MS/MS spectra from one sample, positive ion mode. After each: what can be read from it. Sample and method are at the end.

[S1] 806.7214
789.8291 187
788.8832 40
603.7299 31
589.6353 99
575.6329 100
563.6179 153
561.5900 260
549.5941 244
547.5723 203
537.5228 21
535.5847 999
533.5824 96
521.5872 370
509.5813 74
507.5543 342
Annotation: Best ion formula, uncertain: C50H96NO6+. Eluted at 69.6 min.

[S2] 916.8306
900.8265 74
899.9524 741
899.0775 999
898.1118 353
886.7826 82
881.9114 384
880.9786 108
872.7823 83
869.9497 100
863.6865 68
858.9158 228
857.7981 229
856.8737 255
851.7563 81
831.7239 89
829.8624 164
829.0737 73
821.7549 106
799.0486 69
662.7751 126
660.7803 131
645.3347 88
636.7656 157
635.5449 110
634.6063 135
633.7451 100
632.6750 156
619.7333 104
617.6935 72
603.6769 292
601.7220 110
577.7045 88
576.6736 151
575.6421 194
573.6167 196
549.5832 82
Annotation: Best ion formula, uncertain: C58H110NO6+. Eluted at 70.2 min.

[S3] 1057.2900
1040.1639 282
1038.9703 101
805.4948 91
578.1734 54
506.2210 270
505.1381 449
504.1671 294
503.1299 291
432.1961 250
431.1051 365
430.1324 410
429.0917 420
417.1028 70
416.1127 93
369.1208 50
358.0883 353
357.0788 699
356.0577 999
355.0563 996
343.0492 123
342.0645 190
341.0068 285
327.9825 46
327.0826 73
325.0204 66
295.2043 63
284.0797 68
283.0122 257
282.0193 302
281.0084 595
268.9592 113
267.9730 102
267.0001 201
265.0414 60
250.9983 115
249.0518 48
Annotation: Likely siloxane background ion. This scan alone may not settle the call. Eluted at 68.7 min.

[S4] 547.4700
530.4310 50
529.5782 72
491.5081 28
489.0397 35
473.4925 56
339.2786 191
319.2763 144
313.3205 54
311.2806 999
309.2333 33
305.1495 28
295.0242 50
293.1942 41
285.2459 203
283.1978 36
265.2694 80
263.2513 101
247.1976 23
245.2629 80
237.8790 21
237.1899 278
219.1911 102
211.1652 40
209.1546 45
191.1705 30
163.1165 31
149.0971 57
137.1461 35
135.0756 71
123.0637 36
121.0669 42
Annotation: The ion is C35H63O4+. This scan alone may not settle the call. Some main peaks are unassigned, so the spectrum may be mixed. Eluted at 70.2 min.

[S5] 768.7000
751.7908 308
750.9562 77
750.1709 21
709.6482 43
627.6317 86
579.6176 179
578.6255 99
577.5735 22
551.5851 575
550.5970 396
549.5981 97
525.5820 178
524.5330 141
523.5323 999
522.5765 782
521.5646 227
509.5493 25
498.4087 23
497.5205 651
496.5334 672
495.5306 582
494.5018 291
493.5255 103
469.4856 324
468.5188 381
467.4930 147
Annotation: Best ion formula, uncertain: C47H92NO6+. What was isolated is the M+2 isotope of that ion. Eluted at 69.0 min.

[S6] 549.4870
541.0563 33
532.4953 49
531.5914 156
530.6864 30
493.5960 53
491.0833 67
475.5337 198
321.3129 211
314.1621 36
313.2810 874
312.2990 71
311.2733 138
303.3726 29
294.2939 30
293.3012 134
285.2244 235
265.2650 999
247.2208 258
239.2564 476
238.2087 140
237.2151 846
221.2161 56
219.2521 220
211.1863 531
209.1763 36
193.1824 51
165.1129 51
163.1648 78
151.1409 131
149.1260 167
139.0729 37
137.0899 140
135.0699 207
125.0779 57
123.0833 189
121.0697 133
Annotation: The ion is C35H65O4+. This scan alone may not settle the call. Eluted at 70.0 min.

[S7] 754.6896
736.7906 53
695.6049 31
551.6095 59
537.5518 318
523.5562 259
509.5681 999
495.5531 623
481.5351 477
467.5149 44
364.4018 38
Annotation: Best ion formula, uncertain: C46H92NO6+. Eluted at 69.4 min.

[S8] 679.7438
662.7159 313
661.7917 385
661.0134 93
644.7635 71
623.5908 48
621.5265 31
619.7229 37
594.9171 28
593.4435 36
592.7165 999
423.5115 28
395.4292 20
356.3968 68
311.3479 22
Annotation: Likely inorganic or metal-containing ion. Eluted at 68.7 min.

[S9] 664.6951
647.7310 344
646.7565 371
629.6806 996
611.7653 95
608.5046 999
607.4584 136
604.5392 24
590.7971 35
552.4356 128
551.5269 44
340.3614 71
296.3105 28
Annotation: Best ion formula, uncertain: C44H90NO2+. This scan alone may not settle the call. Some main peaks are unassigned, so the spectrum may be mixed. Eluted at 68.9 min.

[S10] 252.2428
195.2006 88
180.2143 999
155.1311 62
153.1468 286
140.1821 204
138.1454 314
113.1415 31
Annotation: The ion is C15H30N3+. This scan alone may not settle the call. Some main peaks are unassigned, so the spectrum may be mixed. Eluted at 69.6 min.

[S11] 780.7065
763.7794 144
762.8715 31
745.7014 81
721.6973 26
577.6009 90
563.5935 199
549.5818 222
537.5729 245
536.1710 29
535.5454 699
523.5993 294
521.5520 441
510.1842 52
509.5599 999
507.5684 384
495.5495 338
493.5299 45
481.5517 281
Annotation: The ion is C48H94NO6+. This scan alone may not settle the call. Eluted at 69.5 min.

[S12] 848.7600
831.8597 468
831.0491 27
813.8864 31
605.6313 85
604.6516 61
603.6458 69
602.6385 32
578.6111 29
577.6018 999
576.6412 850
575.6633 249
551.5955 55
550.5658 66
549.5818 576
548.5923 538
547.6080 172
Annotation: Best ion formula, uncertain: C53H100NO6+. What was isolated is the M+2 isotope of that ion. Eluted at 70.0 min.

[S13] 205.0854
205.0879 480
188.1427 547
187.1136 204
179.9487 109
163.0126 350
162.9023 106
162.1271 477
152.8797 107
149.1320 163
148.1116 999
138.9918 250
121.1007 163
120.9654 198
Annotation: No formula scored well. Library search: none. Eluted at 69.0 min.

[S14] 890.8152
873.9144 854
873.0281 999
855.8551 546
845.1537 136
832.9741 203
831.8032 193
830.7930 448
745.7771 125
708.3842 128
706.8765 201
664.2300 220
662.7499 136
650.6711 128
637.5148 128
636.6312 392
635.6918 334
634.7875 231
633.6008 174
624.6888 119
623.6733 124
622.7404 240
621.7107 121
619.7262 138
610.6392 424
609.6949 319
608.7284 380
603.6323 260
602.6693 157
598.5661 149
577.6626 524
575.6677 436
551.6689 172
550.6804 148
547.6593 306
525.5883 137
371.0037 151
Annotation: Best ion formula, uncertain: C56H108NO6+. Eluted at 70.1 min.

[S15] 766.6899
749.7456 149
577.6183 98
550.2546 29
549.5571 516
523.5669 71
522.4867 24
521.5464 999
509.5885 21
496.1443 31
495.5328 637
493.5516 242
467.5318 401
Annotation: The ion is C47H92NO6+. This scan alone may not settle the call. Eluted at 68.9 min.

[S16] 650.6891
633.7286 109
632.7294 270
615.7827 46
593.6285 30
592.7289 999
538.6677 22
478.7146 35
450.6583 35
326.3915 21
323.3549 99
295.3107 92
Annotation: Likely inorganic or metal-containing ion. Eluted at 68.7 min.

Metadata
Species: Homo sapiens
Instrument: LTQ Orbitrap Velos
Sample metadata: method: lipidomics, positive mode, LTQ Orbitrap Velos, HSS T3 column; extract: MPLEx chloroform/methanol, organic phase; treatment: mock infection; material: primary human airway epithelial cells; time: 36 h
Dataset: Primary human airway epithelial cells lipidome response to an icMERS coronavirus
